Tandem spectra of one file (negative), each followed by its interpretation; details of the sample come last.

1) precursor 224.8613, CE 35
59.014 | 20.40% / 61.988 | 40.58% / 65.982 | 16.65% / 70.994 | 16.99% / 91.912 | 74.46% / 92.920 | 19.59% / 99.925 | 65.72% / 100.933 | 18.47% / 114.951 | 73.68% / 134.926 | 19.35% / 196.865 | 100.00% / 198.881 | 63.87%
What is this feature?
Reads as inorganic or metal-containing ion. Confidence 0.80. Retention 48 s.

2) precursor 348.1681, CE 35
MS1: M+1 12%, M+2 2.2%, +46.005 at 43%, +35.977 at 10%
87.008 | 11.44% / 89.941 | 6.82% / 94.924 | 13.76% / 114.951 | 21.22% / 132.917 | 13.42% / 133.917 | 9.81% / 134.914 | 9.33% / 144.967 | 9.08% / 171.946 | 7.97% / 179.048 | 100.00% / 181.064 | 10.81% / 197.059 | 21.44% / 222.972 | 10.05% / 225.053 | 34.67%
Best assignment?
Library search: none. Formula: undetermined. Retention 83 s.

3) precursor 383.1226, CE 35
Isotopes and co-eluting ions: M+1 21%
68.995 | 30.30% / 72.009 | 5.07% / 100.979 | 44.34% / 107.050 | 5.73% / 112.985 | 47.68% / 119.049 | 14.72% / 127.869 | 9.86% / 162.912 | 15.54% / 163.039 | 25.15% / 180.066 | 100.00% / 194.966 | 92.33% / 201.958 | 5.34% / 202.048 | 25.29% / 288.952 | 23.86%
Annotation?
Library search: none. Formula: undetermined. Retention 101 s.

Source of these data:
Source: Homo sapiens
MS platform: Thermo Orbitrap Fusion Lumos Tribrid
Sample: material: bone marrow serum; clinical group: leukemia, long-term responder to CD19 CAR T therapy; treatment: CD19 CAR T cell therapy; method: reversed-phase negative; time: day 28 after CAR T infusion; outcome: Long-term responders
Dataset: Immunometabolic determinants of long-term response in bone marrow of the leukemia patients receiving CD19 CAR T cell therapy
